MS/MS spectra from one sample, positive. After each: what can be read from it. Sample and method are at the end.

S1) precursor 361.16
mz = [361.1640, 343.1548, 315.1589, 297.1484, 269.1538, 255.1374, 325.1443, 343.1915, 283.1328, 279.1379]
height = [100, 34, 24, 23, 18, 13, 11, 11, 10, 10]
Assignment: Formula: undetermined. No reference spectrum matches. tR 6.1 min.

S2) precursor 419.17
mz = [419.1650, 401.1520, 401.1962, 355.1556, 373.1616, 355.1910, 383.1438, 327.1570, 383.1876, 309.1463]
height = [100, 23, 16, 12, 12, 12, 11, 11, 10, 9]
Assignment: Formula: undetermined. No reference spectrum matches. tR 6.2 min.

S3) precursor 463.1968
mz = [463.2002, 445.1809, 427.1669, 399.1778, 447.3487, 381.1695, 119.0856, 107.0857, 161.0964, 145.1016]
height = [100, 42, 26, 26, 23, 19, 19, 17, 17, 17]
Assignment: Fragments with one fitting formula: 119.0856 C9H11+, 107.0857 C8H11+. Formula: undetermined. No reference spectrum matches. tR 6.3 min.

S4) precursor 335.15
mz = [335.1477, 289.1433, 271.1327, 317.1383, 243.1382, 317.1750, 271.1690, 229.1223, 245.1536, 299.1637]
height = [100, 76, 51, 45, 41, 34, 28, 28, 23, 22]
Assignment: Formula: undetermined. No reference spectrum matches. tR 6.2 min.

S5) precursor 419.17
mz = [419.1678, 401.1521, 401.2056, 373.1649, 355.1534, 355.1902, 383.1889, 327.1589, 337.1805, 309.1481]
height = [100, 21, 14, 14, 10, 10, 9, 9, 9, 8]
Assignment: Formula: undetermined. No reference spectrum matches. tR 6.4 min.

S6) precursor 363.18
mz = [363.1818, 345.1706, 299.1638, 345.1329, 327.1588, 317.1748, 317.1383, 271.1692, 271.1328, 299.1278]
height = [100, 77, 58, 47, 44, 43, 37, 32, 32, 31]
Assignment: Formula: undetermined. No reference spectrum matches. tR 6.0 min.

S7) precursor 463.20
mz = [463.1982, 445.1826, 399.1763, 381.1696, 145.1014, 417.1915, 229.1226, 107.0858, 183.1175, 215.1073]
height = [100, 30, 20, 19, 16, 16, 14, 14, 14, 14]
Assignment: Fragments with one fitting formula: 107.0858 C8H11+. Formula: undetermined. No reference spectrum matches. tR 6.4 min.

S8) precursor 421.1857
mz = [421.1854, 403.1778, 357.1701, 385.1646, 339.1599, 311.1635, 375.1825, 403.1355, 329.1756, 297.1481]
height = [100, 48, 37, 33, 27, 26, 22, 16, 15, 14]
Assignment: Formula: undetermined. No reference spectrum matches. tR 6.0 min.

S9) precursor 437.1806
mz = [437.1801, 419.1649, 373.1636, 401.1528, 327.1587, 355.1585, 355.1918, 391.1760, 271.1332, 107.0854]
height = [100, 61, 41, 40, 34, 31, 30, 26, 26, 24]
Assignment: Fragments with one fitting formula: 107.0854 C8H11+. Formula: undetermined. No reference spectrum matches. tR 6.2 min.

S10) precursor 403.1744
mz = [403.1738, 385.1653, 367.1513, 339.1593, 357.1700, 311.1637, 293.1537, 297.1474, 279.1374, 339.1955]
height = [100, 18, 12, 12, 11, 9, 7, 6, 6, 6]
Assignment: Formula: undetermined. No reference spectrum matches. tR 6.2 min.

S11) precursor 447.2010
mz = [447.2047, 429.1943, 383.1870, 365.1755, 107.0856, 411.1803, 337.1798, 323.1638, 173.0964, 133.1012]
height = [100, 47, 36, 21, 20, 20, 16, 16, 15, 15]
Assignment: Fragments with one fitting formula: 133.1012 C10H13+, 107.0856 C8H11+. Formula: undetermined. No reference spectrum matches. tR 6.2 min.

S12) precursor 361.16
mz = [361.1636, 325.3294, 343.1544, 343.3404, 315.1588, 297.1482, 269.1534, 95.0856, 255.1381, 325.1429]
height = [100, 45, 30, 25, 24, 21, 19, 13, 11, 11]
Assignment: Fragments with one fitting formula: 95.0856 C7H11+. Formula: undetermined. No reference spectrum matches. tR 6.4 min.

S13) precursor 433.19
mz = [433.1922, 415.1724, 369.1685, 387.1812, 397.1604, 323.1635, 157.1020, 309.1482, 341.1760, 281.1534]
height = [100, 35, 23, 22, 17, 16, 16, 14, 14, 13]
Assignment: Formula: undetermined. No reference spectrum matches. tR 6.3 min.

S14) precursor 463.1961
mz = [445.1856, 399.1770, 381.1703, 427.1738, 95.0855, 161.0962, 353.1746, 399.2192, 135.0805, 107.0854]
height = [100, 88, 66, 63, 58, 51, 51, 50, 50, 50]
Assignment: Fragments with one fitting formula: 135.0805 C9H11O+, 107.0854 C8H11+, 95.0855 C7H11+. Formula: undetermined. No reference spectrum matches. tR 6.1 min.

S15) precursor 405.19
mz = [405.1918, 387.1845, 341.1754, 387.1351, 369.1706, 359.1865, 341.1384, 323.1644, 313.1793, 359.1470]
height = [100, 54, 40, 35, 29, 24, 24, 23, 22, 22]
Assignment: Formula: undetermined. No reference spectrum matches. tR 6.1 min.

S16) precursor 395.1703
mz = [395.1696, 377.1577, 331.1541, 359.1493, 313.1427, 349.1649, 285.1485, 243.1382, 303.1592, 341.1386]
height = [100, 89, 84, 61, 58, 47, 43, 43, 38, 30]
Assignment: Formula: undetermined. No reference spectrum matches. tR 6.1 min.

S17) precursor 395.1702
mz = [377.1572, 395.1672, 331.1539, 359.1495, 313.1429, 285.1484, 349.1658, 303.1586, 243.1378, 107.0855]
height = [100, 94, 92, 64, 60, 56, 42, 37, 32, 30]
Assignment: Fragments with one fitting formula: 107.0855 C8H11+. Formula: undetermined. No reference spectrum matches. tR 6.2 min.

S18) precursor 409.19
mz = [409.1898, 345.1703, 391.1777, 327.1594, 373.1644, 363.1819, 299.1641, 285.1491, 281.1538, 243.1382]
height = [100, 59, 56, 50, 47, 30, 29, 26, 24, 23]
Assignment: Reads as calcium adduct ion (CaC17H36NO5Cl+). Confidence 0.65. tR 6.0 min.

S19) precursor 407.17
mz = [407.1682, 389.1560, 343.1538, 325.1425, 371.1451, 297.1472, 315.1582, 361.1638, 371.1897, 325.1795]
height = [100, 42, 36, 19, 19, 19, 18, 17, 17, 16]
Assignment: Formula: undetermined. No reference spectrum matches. tR 6.0 min.

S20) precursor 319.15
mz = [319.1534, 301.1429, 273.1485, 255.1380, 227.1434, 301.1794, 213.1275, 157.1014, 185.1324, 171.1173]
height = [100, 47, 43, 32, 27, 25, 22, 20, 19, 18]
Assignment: Formula: undetermined. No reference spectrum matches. tR 6.3 min.

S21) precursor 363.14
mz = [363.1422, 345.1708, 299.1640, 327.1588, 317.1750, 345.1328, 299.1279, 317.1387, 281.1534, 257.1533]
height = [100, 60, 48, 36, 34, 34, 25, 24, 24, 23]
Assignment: Formula: undetermined. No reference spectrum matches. tR 6.1 min.

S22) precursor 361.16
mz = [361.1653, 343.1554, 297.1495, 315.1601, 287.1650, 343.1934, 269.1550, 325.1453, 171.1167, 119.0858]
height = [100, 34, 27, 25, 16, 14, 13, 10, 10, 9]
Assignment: Fragments with one fitting formula: 171.1167 C13H15+, 119.0858 C9H11+. Formula: undetermined. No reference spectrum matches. tR 6.3 min.

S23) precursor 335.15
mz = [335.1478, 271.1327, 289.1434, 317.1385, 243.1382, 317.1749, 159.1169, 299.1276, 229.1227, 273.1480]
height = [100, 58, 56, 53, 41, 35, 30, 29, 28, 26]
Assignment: Fragments with one fitting formula: 159.1169 C12H15+. Formula: undetermined. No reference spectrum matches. tR 6.0 min.

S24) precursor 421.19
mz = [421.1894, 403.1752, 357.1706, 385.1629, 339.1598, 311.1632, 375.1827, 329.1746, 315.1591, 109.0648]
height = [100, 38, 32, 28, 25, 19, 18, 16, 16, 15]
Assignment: Fragments with one fitting formula: 109.0648 C7H9O+. Formula: undetermined. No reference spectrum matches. tR 6.3 min.

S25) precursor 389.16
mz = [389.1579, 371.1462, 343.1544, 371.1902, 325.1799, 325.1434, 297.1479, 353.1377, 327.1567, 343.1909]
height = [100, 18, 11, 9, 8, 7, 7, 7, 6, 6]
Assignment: Formula: undetermined. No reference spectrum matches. tR 6.0 min.

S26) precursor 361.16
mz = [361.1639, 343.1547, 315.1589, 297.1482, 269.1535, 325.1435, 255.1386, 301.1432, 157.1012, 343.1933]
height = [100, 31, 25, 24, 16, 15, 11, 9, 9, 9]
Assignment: Formula: undetermined. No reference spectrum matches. tR 6.2 min.

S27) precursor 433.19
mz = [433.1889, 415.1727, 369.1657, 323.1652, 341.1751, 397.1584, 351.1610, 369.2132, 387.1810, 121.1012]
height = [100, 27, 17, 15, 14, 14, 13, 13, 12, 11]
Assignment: Fragments with one fitting formula: 121.1012 C9H13+. Formula: undetermined. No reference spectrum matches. tR 6.4 min.

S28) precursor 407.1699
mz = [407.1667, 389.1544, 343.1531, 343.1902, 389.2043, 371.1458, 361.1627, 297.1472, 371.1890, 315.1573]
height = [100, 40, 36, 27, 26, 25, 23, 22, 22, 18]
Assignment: Formula: undetermined. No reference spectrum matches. tR 6.3 min.

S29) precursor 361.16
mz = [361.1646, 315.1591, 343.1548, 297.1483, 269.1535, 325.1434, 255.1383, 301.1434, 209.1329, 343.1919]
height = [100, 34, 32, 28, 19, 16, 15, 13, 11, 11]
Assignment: Formula: undetermined. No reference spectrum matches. tR 6.0 min.

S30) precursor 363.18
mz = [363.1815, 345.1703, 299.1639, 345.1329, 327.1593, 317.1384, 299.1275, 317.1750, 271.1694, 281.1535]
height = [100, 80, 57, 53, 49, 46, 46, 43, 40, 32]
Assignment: Formula: undetermined. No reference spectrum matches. tR 5.9 min.

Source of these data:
Source given for the study: environmental samples
Instrument: Q Exactive
Material: seawater dissolved organic matter
Extract: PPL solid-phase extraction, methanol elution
Latitude and longitude as deposited: 34.85 N, 121.51 W
Method: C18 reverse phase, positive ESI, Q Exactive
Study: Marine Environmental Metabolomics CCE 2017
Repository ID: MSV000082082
